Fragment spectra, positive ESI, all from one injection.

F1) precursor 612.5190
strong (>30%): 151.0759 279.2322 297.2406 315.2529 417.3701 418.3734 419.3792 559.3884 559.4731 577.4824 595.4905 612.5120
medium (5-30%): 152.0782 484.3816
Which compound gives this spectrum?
Best ion formula, uncertain: C36H70NO6+. (p = 0.54). It comes off at 3.0 min.

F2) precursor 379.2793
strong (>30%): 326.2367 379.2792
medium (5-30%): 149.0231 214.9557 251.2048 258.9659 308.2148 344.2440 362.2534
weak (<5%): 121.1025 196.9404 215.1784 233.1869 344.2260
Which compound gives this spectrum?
Fragment formulas: 362.2534 C18H36NO6+, 344.2440 C18H34NO5+, 149.0231 C8H5O3+. Likely formula C18H35NO6 ([M+NH4]+, ion C18H39N2O6+). It comes off at 3.0 min.

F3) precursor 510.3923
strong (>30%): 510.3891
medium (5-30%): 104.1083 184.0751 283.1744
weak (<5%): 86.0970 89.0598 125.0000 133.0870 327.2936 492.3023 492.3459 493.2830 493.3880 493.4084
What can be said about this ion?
Ion formula C26H57NO6P+; adduct and structure open. It comes off at 3.0 min.

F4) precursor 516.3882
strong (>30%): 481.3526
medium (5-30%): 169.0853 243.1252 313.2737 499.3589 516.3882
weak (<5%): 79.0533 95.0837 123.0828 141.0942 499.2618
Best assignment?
Best ion formula, uncertain: C28H54NO7+. It comes off at 3.0 min.

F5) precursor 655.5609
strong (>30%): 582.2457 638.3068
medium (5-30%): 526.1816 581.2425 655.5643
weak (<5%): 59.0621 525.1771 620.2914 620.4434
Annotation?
Ion formula C38H75N2O6+; adduct and structure open. This ion alone may not settle the call. Much of the strong signal is not assigned to this ion. It comes off at 3.1 min.

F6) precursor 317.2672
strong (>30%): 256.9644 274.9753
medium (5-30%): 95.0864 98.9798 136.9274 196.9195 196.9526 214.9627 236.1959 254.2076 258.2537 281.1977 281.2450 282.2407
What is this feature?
Ion formula C18H37O4+; adduct and structure open. A better scan would help confirm this. Much of the strong signal is not assigned to this ion. It comes off at 3.1 min.

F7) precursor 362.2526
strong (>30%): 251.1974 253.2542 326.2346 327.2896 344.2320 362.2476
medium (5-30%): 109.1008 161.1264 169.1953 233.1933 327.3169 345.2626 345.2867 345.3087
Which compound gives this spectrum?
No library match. Formula: undetermined. Mass differences fit 2 H2O to 326.2346. By mass alone: 169.1953 C12H25+. It comes off at 3.1 min.

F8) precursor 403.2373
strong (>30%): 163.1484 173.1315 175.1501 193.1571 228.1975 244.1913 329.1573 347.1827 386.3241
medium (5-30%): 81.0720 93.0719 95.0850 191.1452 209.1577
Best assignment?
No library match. Formula: undetermined. By mass alone: 163.1484 C12H19+. It comes off at 3.1 min.

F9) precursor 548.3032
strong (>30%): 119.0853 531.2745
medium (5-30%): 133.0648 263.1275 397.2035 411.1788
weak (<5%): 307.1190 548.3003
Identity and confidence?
Likely formula C33H38O6 ([M+NH4]+, ion C33H42NO6+). (p = 0.90). It comes off at 3.1 min.

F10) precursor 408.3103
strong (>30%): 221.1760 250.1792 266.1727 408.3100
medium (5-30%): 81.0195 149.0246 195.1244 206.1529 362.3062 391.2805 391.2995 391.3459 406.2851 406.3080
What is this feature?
Ion formula C24H42NO4+; adduct and structure open. Class: Benzene and substituted derivatives. A better scan would help confirm this. (p = 0.94). It comes off at 3.2 min.

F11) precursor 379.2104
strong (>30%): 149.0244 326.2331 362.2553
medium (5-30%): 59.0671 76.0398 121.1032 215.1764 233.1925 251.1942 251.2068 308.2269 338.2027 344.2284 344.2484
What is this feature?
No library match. Formula: undetermined. By mass alone: 76.0398 C2H6NO2+. It comes off at 3.3 min.

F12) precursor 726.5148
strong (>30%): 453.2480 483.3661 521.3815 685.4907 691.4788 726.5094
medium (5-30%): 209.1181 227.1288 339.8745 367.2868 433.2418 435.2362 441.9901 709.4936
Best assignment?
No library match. Formula: undetermined. Mass differences fit NH3 to 709.4936, H2O + NH3 to 691.4788. It comes off at 3.3 min.

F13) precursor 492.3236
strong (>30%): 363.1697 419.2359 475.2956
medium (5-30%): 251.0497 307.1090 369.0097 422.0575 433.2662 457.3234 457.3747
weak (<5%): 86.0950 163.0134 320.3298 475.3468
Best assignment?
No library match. Tentative formulas, best first: C30H42N3O3+ (65% of fragment height). It comes off at 3.3 min.

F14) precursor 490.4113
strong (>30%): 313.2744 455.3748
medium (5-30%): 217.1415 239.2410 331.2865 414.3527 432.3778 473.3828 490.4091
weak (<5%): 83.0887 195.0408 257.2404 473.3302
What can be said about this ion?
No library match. Tentative formulas, best first: C27H56NO6+ (51% of fragment height). Mass differences fit H2O + NH3 to 455.3748. It comes off at 3.3 min.

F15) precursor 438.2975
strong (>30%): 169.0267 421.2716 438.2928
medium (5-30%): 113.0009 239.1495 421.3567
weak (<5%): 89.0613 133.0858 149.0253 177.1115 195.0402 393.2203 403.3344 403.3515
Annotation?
Best ion formula, uncertain: C21H45NO6P+. The call may need more than this one scan. (p = 0.63). It comes off at 3.4 min.

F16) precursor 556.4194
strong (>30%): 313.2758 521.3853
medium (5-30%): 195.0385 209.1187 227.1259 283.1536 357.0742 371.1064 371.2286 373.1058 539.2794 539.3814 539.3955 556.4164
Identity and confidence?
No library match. Tentative formulas, best first: C31H58NO7+ (68% of fragment height). If C31H58NO7+: fragment formulas: 539.3955 C31H55O7+, 521.3853 C31H53O6+, 313.2758 C19H37O3+, 283.1536 C15H23O5+, 209.1187 C12H17O3+. Mass differences fit H2O + NH3 to 521.3853. It comes off at 3.4 min.

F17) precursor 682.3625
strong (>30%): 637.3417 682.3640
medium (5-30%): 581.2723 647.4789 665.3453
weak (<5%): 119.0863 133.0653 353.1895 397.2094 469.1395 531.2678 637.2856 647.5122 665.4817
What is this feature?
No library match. Formula: undetermined. Mass differences fit CH3NO to 637.3417. By mass alone: 119.0863 C9H11+. It comes off at 3.5 min.

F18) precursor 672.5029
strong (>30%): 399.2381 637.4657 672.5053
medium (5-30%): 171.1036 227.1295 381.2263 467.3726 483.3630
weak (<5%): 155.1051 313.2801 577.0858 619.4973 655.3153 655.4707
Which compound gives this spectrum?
Best ion formula, uncertain: C37H70NO9+. It comes off at 3.6 min.

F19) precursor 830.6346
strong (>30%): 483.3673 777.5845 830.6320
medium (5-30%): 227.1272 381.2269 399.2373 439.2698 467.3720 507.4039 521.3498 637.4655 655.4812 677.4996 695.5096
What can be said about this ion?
Best ion formula, uncertain: C46H88NO11+. It comes off at 3.8 min.

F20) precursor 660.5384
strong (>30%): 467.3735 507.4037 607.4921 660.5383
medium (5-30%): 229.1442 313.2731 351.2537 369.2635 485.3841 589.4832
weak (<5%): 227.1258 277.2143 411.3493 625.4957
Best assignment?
Ion formula C37H74NO8+; adduct and structure open. Much of the strong signal is not assigned to this ion. It comes off at 4.1 min.

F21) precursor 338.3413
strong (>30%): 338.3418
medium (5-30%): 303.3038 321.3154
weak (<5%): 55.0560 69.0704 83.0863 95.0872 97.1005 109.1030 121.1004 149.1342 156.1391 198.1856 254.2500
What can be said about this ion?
A weak lead: FA 22:1 amide, C22H43NO, [M+H]+. (p = 0.50). It comes off at 4.2 min.

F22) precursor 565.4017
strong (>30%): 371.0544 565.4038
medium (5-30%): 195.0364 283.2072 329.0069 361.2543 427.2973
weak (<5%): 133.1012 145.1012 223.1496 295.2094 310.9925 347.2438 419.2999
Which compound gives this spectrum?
Best ion formula, uncertain: C40H53O2+. It comes off at 4.4 min.

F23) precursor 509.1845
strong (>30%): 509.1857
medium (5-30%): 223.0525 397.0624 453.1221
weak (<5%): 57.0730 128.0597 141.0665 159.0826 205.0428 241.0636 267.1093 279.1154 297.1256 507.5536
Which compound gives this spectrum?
Likely metal adduct ion. (p = 0.66). It comes off at 4.8 min.

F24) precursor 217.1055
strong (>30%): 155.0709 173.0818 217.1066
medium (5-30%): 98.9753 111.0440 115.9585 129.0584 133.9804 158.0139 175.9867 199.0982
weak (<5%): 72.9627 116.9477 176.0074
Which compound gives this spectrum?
Peaks explained: 173.0818 C8H13O4+, 155.0709 C8H11O3+. [M+H]+ of C10H16O5; probably Lactone G (AA-DEG), O=C1CCCCC(=O)OCCOCCO1 or a near isomer. (p = 0.78). It comes off at 5.0 min.
Structure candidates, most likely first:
  Lactone G (AA-DEG), O=C1CCCCC(=O)OCCOCCO1 as [M+H]+, p=33%
  bis(2-hydroxyethyl) hexanedioate, O=C(CCCCC(=O)OCCO)OCCO as [M+H-H2O]+, p=7%
  none of these, p=60%

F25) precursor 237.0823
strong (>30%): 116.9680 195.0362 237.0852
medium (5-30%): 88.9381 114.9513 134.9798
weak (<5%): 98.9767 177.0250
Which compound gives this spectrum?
Likely calcium adduct ion: CaC8H21O3S+. (p = 0.93). It comes off at 5.2 min.

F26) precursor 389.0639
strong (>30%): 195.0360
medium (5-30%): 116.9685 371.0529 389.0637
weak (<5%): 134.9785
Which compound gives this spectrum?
Possibly a dimer of the ion at 195.0360. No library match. Formula: undetermined. It comes off at 5.4 min.

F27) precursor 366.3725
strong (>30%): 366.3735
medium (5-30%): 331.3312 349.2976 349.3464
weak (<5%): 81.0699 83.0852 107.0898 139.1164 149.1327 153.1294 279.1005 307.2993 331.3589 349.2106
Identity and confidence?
Best ion formula, uncertain: C24H48NO+. (p = 0.83). It comes off at 5.5 min.

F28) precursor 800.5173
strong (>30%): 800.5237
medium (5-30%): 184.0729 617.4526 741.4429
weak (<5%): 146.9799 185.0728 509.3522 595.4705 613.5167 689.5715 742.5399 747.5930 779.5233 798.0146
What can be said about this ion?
A weak lead: PC 36:6, C44H76NO8P, [M+Na]+. (p = 0.59). It comes off at 5.6 min.

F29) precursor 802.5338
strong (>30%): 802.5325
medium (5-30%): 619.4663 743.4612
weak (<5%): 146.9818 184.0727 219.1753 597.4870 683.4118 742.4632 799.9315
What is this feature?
Probably PC 36:5, C44H78NO8P, as [M+Na]+. (p = 0.85). It comes off at 5.6 min.

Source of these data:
Organism: Homo sapiens
This injection: clinical group: stopped therapy within 6 months due to arthralgia; material: serum; time: baseline; method: positive mode; treatment: before aromatase inhibitor therapy
Dataset: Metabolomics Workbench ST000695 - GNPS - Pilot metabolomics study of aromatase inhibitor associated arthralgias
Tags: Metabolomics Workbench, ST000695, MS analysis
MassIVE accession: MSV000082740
